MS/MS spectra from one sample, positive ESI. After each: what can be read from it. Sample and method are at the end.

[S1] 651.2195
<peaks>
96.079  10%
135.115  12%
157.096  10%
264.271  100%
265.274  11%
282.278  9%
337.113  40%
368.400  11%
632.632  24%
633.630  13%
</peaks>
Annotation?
Best ion formula, uncertain: C36H36NaO10+. A better scan would help confirm this. Much of the strong signal is not assigned to this ion. tR 532 s.

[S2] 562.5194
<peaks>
97.065  18% C6H9O+
282.284  14%
299.310  23%
300.294  12%
306.280  100% C20H36NO+
307.285  38%
311.313  14%
324.289  69% C20H38NO2+
327.339  12%
380.248  16%
</peaks>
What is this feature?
Best ion formula, uncertain: C36H68NO3+. tR 534 s.

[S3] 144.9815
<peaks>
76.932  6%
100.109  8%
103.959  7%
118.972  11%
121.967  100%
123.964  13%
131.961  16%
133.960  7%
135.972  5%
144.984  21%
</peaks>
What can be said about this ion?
Reads as inorganic or metal-containing ion. tR 536 s.

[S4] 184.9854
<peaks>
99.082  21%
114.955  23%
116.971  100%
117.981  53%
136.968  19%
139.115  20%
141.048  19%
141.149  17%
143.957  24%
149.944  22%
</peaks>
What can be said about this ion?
Reads as inorganic or metal-containing ion. A better scan would help confirm this. tR 537 s.

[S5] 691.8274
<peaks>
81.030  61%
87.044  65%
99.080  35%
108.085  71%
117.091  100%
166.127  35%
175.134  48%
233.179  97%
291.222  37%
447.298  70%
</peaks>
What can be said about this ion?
By mass alone: 87.044 C4H7O2+. tR 538 s.

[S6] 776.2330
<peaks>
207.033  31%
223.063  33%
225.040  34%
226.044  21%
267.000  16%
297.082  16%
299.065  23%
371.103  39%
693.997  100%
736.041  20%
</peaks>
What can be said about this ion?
Reads as siloxane background ion. A better scan would help confirm this. tR 540 s.

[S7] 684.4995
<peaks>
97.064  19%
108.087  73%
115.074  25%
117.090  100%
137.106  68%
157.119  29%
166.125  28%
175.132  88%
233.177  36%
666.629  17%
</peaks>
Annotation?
Unassigned. tR 541 s.

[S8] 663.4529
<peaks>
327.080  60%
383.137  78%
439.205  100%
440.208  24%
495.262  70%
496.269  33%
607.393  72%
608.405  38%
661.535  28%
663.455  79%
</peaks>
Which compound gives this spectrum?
Likely formula C42H63O4P ([M+H]+, ion C42H64O4P+). tR 543 s.

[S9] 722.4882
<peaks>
327.077  44% C18H16O4P+
383.145  13%
439.205  45% C26H32O4P+
440.208  13%
495.265  55% C30H40O4P+
496.268  20%
607.395  21%
663.458  100%
664.456  29%
685.433  13%
</peaks>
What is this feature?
Best ion formula, uncertain: C44H69NO5P+. tR 549 s.

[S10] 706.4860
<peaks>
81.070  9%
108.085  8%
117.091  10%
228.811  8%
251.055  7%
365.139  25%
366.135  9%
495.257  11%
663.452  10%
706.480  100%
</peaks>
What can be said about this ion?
By mass alone: 117.091 C6H13O2+, 81.070 C6H9+. tR 550 s.

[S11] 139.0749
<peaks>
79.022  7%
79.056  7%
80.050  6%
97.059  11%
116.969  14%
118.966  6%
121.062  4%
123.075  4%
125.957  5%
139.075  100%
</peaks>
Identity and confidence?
Composition C8H11O2+; not identified further. A better scan would help confirm this. tR 553 s.

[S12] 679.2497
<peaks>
87.044  13% C4H7O2+
108.086  25%
115.075  22% C6H11O2+
117.093  37%
175.134  23% C12H17N+•
337.108  56%
338.105  21%
365.138  100%
366.139  14%
664.622  15%
</peaks>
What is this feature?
Best ion formula, uncertain: C36H35N6O8+. A better scan would help confirm this. tR 554 s.

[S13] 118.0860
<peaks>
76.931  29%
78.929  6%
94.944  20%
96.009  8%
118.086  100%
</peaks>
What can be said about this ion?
Best ion formula, uncertain: C5H12NO2+. A better scan would help confirm this. tR 556 s.

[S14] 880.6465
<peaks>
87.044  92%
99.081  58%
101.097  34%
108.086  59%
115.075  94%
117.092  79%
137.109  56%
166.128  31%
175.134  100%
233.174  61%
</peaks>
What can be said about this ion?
By mass alone: 101.097 C6H13O+, 99.081 C6H11O+, 87.044 C4H7O2+. tR 558 s.

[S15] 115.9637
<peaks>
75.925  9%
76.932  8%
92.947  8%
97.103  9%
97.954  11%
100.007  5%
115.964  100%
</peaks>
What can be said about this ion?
Reads as inorganic or metal-containing ion. A better scan would help confirm this. tR 560 s.

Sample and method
Organism: Homo sapiens
Acquired on: maXis
Preparation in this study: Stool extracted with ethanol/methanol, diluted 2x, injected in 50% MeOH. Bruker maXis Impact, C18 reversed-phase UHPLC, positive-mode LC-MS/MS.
Treatment: antibiotic use within <1 week
Material: stool
Clinical group: vaginal birth
Extract: 90% EtOH
Title: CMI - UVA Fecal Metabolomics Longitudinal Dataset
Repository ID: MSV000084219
